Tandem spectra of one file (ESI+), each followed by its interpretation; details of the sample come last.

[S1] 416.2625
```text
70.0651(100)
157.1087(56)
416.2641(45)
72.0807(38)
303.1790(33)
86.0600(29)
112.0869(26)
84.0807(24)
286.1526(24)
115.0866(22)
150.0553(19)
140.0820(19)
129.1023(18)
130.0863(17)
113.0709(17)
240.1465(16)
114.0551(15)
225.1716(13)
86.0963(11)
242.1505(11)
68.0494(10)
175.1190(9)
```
[M+H]+ of C17H33N7O5; a weak lead is Gln-Arg-Ile, CCC(C)C(NC(=O)C(CCCN=C(N)N)NC(=O)C(N)CCC(N)=O)C(=O)O or something close to it. Class: Polypeptides. RT = 1.4 min.
Fragment ions: 416.2641: precursor; 286.1526: C13H22N2O5+•; 242.1505: C11H20N3O3+; 240.1465: C10H18N5O2+; 225.1716: C11H21N4O+; 175.1190: C6H15N4O2+; 157.1087: C6H13N4O+; 150.0553: C8H8NO2+; 140.0820: C6H10N3O+; 130.0863: C6H12NO2+; 129.1023: C6H13N2O+; 115.0866: C5H11N2O+; 114.0551: C5H8NO2+; 113.0709: C5H9N2O+; 112.0869: C5H10N3+; 86.0963: C5H12N+; 86.0600: C4H8NO+; 84.0807: C5H10N+; 72.0807: C4H10N+; 70.0651: C4H8N+; 68.0494: C4H6N+

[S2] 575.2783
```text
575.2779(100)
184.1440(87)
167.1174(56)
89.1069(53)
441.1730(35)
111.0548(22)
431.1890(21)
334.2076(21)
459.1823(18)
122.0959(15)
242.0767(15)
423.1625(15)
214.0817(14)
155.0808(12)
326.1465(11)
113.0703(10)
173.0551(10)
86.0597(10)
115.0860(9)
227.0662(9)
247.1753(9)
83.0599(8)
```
Ion C22H39N8O10+, likely [M+H]+ of C22H38N8O10; structure open. RT = 1.4 min.
Fragment ions: 575.2779: precursor; 459.1823: C17H27N6O9+; 441.1730: C17H25N6O8+; 431.1890: C16H27N6O8+; 423.1625: C19H25N3O8+•; 326.1465: C13H20N5O5+; 242.0767: C9H12N3O5+; 227.0662: C9H11N2O5+; 214.0817: C8H12N3O4+; 184.1440: C9H18N3O+; 173.0551: C6H9N2O4+; 167.1174: C9H15N2O+; 155.0808: C7H11N2O2+; 122.0959: C8H12N+; 115.0860: C5H11N2O+; 113.0703: C5H9N2O+; 111.0548: C5H7N2O+; 89.1069: C4H13N2+; 86.0597: C4H8NO+; 83.0599: C4H7N2+

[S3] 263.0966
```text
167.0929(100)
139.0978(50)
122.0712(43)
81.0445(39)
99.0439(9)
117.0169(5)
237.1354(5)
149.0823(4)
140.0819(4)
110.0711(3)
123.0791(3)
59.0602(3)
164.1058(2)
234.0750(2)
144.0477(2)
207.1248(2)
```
Thiochrome, CC1=C(CCO)SC2=Nc3nc(C)ncc3CN21; C12H14N4OS, [M+H]+. No standard was run. This scan alone may not settle the call. RT = 1.5 min.
Ranked candidates for C12H14N4OS [M+H]+: Thiochrome, CC1=C(CCO)SC2=Nc3nc(C)ncc3CN21: 0.91; not listed: 0.09
Fragment ions: 167.0929: C7H11N4O+; 149.0823: C7H9N4+; 139.0978: C6H11N4+; 122.0712: C6H8N3+; 81.0445: C4H5N2+

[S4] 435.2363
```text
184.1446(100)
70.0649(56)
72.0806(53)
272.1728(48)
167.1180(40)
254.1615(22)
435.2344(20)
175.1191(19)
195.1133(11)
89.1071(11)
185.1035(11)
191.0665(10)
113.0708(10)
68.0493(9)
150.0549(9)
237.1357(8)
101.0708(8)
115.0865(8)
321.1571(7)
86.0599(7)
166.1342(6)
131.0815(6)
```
Tentative composition C20H31N6O5+. RT = 1.4 min.
Ranked candidates for C20H30N6O5 [M+H]+: tyrosylprolylarginine, NC(N)=NCCCC(NC(=O)C1CCCN1C(=O)C(N)Cc1ccc(O)cc1)C(=O)O: 0.08; Pro-Arg-Tyr, NC(N)=NCCCC(NC(=O)C1CCCN1)C(=O)NC(Cc1ccc(O)cc1)C(=O)O: 0.06; not listed: 0.86
Fragment ions: 435.2344: precursor; 272.1728: C11H22N5O3+; 254.1615: C11H20N5O2+; 195.1133: C10H15N2O2+; 191.0665: C6H11N2O5+; 185.1035: C7H13N4O2+; 184.1446: C9H18N3O+; 175.1191: C6H15N4O2+; 167.1180: C9H15N2O+; 166.1342: C9H16N3+; 150.0549: C8H8NO2+; 131.0815: C5H11N2O2+; 115.0865: C5H11N2O+; 113.0708: C5H9N2O+; 101.0708: C4H9N2O+; 89.1071: C4H13N2+; 86.0599: C4H8NO+; 72.0806: C4H10N+; 70.0649: C4H8N+; 68.0493: C4H6N+

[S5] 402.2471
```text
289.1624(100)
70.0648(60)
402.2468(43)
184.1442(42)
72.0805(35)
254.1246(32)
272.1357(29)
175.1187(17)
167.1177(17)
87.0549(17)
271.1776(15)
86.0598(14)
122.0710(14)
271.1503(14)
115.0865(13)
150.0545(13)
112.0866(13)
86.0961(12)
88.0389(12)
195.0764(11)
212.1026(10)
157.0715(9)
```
Tentative composition C16H32N7O5+. RT = 1.3 min.
Ranked candidates for C16H31N7O5 [M+H]+: Ile-Asn-Arg, CCC(C)C(N)C(=O)NC(CC(N)=O)C(=O)NC(CCCN=C(N)N)C(=O)O: 0.29; leucylasparagylarginine, CC(C)CC(N)C(=O)NC(CC(N)=O)C(=O)NC(CCCN=C(N)N)C(=O)O: 0.05; Ile-Arg-Asn, CCC(C)C(N)C(=O)NC(CCCN=C(N)N)C(=O)NC(CC(N)=O)C(=O)O: 0.05; not listed: 0.61
Fragment ions: 402.2468: precursor; 289.1624: C10H21N6O4+; 272.1357: C10H18N5O4+; 254.1246: C10H16N5O3+; 212.1026: C9H14N3O3+; 195.0764: C9H11N2O3+; 184.1442: C9H18N3O+; 175.1187: C6H15N4O2+; 167.1177: C9H15N2O+; 157.0715: C5H9N4O2+; 150.0545: C8H8NO2+; 122.0710: C6H8N3+; 115.0865: C5H11N2O+; 112.0866: C5H10N3+; 88.0389: C3H6NO2+; 87.0549: C3H7N2O+; 86.0961: C5H12N+; 86.0598: C4H8NO+; 72.0805: C4H10N+; 70.0648: C4H8N+

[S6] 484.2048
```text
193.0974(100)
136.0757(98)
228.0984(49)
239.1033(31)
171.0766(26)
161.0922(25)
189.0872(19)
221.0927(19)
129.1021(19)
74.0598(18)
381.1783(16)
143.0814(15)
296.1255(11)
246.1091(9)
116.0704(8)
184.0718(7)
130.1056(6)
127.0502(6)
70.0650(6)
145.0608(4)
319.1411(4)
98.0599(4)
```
Tentative composition C20H30N5O9+. Another ion of the same compound would help confirm this. RT = 1.5 min.
Fragment ions: 319.1411: C15H19N4O4+; 296.1255: C15H20O6+•; 246.1091: C9H16N3O5+; 239.1033: C11H15N2O4+; 228.0984: C9H14N3O4+; 221.0927: C11H13N2O3+; 193.0974: C10H13N2O2+; 189.0872: C7H13N2O4+; 184.0718: C7H10N3O3+; 171.0766: C7H11N2O3+; 161.0922: C6H13N2O3+; 145.0608: C5H9N2O3+; 143.0814: C6H11N2O2+; 136.0757: C8H10NO+; 129.1021: C6H13N2O+; 127.0502: C5H7N2O2+; 116.0704: C5H10NO2+; 98.0599: C5H8NO+; 74.0598: C3H8NO+; 70.0650: C4H8N+

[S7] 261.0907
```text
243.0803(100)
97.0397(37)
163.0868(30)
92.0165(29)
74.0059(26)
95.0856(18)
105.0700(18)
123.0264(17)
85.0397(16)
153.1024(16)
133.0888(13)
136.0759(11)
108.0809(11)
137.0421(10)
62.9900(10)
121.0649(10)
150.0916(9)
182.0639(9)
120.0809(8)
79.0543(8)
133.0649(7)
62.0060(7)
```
[M+H]+ of C10H16N2O4S; a weak lead is Biotin sulfoxide, O=C(O)CCCCC1C2NC(=O)NC2C[S+]1[O-] or something close to it. Class: Biotin and derivatives. RT = 1.5 min.
Ranked candidates for C10H16N2O4S [M+H]+: Biotin sulfoxide, O=C(O)CCCCC1C2NC(=O)NC2C[S+]1[O-]: 0.35; not listed: 0.65
Fragment ions: 243.0803: C10H15N2O3S+; 182.0639: C9H12NOS+; 163.0868: C9H11N2O+; 153.1024: C8H13N2O+; 150.0916: C9H12NO+; 137.0421: C8H9S+; 136.0759: C8H10NO+; 133.0649: C9H9O+; 123.0264: C7H7S+; 121.0649: C8H9O+; 120.0809: C8H10N+; 108.0809: C7H10N+; 105.0700: C8H9+; 97.0397: C4H5N2O+; 95.0856: C7H11+; 92.0165: C2H6NOS+; 85.0397: C3H5N2O+; 79.0543: C6H7+; 74.0059: C2H4NS+; 62.9900: CH3OS+; 62.0060: CH4NS+

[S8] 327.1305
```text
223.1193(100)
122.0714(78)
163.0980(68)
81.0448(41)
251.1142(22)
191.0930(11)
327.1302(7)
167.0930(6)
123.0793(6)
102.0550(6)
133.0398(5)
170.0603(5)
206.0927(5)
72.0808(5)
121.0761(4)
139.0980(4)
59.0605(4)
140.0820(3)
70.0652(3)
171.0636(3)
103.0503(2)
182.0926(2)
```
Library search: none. Ranked ion formulas (unconfirmed): C13H19N4O6+ 0.61. The first would be C13H18N4O6 as [M+H]+. Under C13H19N4O6+: assigned ions: 251.1142 C11H15N4O3+, 223.1193 C10H15N4O2+, 206.0927 C10H12N3O2+, 191.0930 C9H11N4O+, 170.0603 C11H8NO+, 167.0930 C7H11N4O+, 163.0980 C8H11N4+, 133.0398 C7H5N2O+, 122.0714 C6H8N3+, 121.0761 C7H9N2+, 102.0550 C4H8NO2+, 81.0448 C4H5N2+, 72.0808 C4H10N+. RT = 1.4 min

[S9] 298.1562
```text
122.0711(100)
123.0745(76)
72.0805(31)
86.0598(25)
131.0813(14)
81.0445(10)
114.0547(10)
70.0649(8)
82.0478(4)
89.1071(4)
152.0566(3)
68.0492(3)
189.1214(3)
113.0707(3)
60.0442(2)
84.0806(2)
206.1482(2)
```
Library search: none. Formula: undetermined. By mass alone: 131.0813 C5H11N2O2+, 122.0711 C6H8N3+, 114.0547 C5H8NO2+, 86.0598 C4H8NO+, 81.0445 C4H5N2+, 72.0805 C4H10N+, 70.0649 C4H8N+. RT = 1.4 min

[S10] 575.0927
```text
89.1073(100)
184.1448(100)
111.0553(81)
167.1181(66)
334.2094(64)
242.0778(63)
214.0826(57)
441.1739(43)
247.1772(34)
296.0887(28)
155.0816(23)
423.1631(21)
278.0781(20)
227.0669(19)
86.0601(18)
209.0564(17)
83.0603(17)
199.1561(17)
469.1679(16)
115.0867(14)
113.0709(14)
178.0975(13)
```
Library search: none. Formula: undetermined. By mass alone: 167.1181 C9H15N2O+, 155.0816 C7H11N2O2+, 115.0867 C5H11N2O+, 113.0709 C5H9N2O+, 111.0553 C5H7N2O+, 89.1073 C4H13N2+, 86.0601 C4H8NO+, 83.0603 C4H7N2+. RT = 1.5 min

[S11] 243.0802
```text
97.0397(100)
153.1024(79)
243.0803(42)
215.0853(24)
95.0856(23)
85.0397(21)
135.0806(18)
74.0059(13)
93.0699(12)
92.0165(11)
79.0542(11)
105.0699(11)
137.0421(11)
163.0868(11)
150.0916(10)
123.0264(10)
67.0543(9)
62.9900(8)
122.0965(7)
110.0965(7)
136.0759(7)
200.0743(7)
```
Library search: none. Ranked ion formulas (unconfirmed): C10H15N2O3S+ 0.86. The first would be C10H14N2O3S as [M+H]+. Under C10H15N2O3S+: fragments: 215.0853 C9H15N2O2S+, 200.0743 C9H14NO2S+, 163.0868 C9H11N2O+, 153.1024 C8H13N2O+, 150.0916 C9H12NO+, 137.0421 C8H9S+, 136.0759 C8H10NO+, 135.0806 C9H11O+, 123.0264 C7H7S+, 122.0965 C8H12N+, 110.0965 C7H12N+, 105.0699 C8H9+, 97.0397 C4H5N2O+, 95.0856 C7H11+, 93.0699 C7H9+, 92.0165 C2H6NOS+, 85.0397 C3H5N2O+, 79.0542 C6H7+, 74.0059 C2H4NS+, 67.0543 C5H7+, 62.9900 CH3OS+. Precursor loses CO to 215.0853. RT = 1.5 min

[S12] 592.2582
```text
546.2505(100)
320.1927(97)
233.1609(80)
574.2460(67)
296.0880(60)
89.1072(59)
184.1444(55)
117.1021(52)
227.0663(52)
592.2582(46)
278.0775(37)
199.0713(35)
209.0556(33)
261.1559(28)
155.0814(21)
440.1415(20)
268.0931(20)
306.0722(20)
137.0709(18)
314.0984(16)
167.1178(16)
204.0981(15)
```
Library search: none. Formula: undetermined. Precursor loses H2O to 574.2460, CH2O2 to 546.2505. By mass alone: 167.1178 C9H15N2O+, 155.0814 C7H11N2O2+, 137.0709 C7H9N2O+, 117.1021 C5H13N2O+, 89.1072 C4H13N2+. RT = 1.4 min

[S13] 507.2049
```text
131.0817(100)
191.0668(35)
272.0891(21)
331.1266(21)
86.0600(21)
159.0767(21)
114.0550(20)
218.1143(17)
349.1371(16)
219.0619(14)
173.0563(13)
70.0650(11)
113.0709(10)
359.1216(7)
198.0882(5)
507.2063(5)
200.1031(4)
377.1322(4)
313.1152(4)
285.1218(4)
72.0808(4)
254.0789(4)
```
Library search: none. Formula: undetermined. By mass alone: 173.0563 C6H9N2O4+, 159.0767 C6H11N2O3+, 131.0817 C5H11N2O2+, 114.0550 C5H8NO2+, 113.0709 C5H9N2O+, 86.0600 C4H8NO+, 70.0650 C4H8N+. RT = 1.4 min

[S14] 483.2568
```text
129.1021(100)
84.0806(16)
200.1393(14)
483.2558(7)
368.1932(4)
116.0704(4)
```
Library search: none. Ranked ion formulas (unconfirmed): C21H35N6O7+ 0.45. By mass alone: 129.1021 C6H13N2O+, 84.0806 C5H10N+. Possible markers: 84.0806 (lysine or pipecolate immonium). RT = 1.5 min

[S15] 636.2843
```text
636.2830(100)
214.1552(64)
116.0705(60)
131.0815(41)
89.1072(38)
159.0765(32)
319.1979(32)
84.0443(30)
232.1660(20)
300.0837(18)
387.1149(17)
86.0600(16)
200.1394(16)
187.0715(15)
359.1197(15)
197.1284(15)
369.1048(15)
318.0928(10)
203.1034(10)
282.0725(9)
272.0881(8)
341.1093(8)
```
Tentative composition C24H42N7O13+. RT = 1.4 min.
Fragment ions: 636.2830: precursor; 369.1048: C14H17N4O8+; 319.1979: C13H27N4O5+; 318.0928: C11H16N3O8+; 282.0725: C11H12N3O6+; 272.0881: C10H14N3O6+; 232.1660: C10H22N3O3+; 214.1552: C10H20N3O2+; 200.1394: C9H18N3O2+; 197.1284: C10H17N2O2+; 187.0715: C7H11N2O4+; 159.0765: C6H11N2O3+; 131.0815: C5H11N2O2+; 116.0705: C5H10NO2+; 89.1072: C4H13N2+; 86.0600: C4H8NO+; 84.0443: C4H6NO+

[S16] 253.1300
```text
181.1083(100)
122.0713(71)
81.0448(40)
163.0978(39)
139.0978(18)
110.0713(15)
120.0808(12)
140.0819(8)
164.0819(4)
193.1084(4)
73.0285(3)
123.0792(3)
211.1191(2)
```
Ion C11H17N4O3+, likely [M+H]+ of C11H16N4O3; structure open. RT = 1.5 min.
Fragment ions: 193.1084: C9H13N4O+; 181.1083: C8H13N4O+; 164.0819: C8H10N3O+; 163.0978: C8H11N4+; 140.0819: C6H10N3O+; 139.0978: C6H11N4+; 122.0713: C6H8N3+; 120.0808: C8H10N+; 110.0713: C5H8N3+; 81.0448: C4H5N2+

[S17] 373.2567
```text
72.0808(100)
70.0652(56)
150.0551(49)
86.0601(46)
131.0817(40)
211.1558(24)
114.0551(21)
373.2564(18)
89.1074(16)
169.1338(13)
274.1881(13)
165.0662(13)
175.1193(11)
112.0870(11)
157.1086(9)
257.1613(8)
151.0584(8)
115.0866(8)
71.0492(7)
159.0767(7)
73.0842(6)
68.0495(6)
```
Ion C16H33N6O4+, likely [M+H]+ of C16H32N6O4; structure open. This scan alone may not settle the call. RT = 1.4 min.
Ranked candidates for C16H32N6O4 [M+H]+: Val-Val-Arg, CC(C)C(N)C(=O)NC(C(=O)NC(CCCN=C(N)N)C(=O)O)C(C)C: 0.46; not listed: 0.54
Fragment ions: 373.2564: precursor; 274.1881: C11H24N5O3+; 257.1613: C11H21N4O3+; 211.1558: C10H19N4O+; 175.1193: C6H15N4O2+; 169.1338: C9H17N2O+; 165.0662: C8H9N2O2+; 159.0767: C6H11N2O3+; 157.1086: C6H13N4O+; 150.0551: C8H8NO2+; 131.0817: C5H11N2O2+; 115.0866: C5H11N2O+; 114.0551: C5H8NO2+; 112.0870: C5H10N3+; 89.1074: C4H13N2+; 86.0601: C4H8NO+; 72.0808: C4H10N+; 71.0492: C4H7O+; 70.0652: C4H8N+; 68.0495: C4H6N+

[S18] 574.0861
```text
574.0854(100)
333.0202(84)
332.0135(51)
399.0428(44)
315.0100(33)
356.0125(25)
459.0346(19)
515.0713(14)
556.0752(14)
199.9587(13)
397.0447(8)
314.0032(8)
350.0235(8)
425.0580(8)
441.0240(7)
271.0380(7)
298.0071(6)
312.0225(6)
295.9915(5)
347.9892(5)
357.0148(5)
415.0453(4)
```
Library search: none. Ranked ion formulas (unconfirmed): C24H21N3O12P+ 0.13. Precursor loses H2O to 556.0752. RT = 1.5 min

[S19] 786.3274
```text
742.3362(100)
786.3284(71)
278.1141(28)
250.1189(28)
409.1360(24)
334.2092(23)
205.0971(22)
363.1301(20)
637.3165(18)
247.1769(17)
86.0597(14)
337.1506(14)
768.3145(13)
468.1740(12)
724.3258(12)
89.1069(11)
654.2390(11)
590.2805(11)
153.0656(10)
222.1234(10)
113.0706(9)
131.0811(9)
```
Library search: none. Formula: undetermined. Precursor loses H2O to 768.3145, CO2 to 742.3362. By mass alone: 153.0656 C7H9N2O2+, 131.0811 C5H11N2O2+, 113.0706 C5H9N2O+, 89.1069 C4H13N2+, 86.0597 C4H8NO+. RT = 1.4 min

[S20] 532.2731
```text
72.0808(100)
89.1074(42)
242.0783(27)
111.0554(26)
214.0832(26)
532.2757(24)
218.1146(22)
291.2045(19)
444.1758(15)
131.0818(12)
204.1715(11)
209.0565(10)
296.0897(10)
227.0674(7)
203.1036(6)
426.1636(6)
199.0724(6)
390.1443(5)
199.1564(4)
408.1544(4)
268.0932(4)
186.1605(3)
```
Tentative composition C21H38N7O9+. Another ion of the same compound would help confirm this. RT = 1.4 min.
Fragment ions: 532.2757: precursor; 296.0897: C14H16O7+•; 227.0674: C10H7N6O+; 204.1715: C9H22N3O2+; 131.0818: C5H11N2O2+; 111.0554: C5H7N2O+; 89.1074: C4H13N2+; 72.0808: C4H10N+

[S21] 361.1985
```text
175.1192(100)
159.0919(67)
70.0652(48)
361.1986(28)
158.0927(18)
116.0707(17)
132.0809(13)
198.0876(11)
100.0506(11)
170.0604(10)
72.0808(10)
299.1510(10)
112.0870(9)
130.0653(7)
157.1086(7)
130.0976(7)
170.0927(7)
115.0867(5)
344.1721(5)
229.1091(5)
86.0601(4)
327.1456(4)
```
[M+H]+ of C17H24N6O3; a weak lead is tryptophylarginine, NC(N)=NCCCC(NC(=O)C(N)Cc1c[nH]c2ccccc12)C(=O)O or something close to it. Class: Carboxylic acids and derivatives. RT = 1.4 min.
Ranked candidates for C17H24N6O3 [M+H]+: tryptophylarginine, NC(N)=NCCCC(NC(=O)C(N)Cc1c[nH]c2ccccc12)C(=O)O: 0.55; N=C(N)NCCCC(N)C(=O)NC(Cc1c[nH]c2ccccc12)C(=O)O: 0.10; not listed: 0.35
Fragment ions: 361.1986: precursor; 344.1721: C17H22N5O3+; 299.1510: C16H19N4O2+; 229.1091: C12H13N4O+; 198.0876: C8H12N3O3+; 175.1192: C6H15N4O2+; 170.0927: C7H12N3O2+; 170.0604: C11H8NO+; 159.0919: C10H11N2+; 158.0927: C6H12N3O2+; 157.1086: C6H13N4O+; 132.0809: C9H10N+; 130.0976: C5H12N3O+; 130.0653: C9H8N+; 116.0707: C5H10NO2+; 115.0867: C5H11N2O+; 112.0870: C5H10N3+; 100.0506: C3H6N3O+; 86.0601: C4H8NO+; 72.0808: C4H10N+; 70.0652: C4H8N+

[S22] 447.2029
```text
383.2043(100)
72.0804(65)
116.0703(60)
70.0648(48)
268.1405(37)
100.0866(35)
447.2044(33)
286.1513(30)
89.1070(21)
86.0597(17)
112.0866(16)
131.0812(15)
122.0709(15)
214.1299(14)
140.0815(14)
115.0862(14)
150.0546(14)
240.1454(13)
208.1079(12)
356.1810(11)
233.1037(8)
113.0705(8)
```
Tentative composition C17H31N6O6S+. RT = 1.4 min.
Fragment ions: 447.2044: precursor; 383.2043: C16H27N6O5+; 356.1810: C16H26N3O6+; 286.1513: C11H20N5O4+; 268.1405: C11H18N5O3+; 240.1454: C10H18N5O2+; 233.1037: C11H13N4O2+; 214.1299: C8H16N5O2+; 208.1079: C10H14N3O2+; 150.0546: C8H8NO2+; 140.0815: C6H10N3O+; 131.0812: C5H11N2O2+; 122.0709: C6H8N3+; 116.0703: C5H10NO2+; 115.0862: C5H11N2O+; 113.0705: C5H9N2O+; 112.0866: C5H10N3+; 100.0866: C4H10N3+; 89.1070: C4H13N2+; 86.0597: C4H8NO+; 72.0804: C4H10N+; 70.0648: C4H8N+

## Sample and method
Organism or sample type: Burkholderia
Acquired on: Orbitrap ID-X
Genotype: empty vector control
Method: Orbitrap ID-X LC-MS/MS
Extract: XAD resin
Study: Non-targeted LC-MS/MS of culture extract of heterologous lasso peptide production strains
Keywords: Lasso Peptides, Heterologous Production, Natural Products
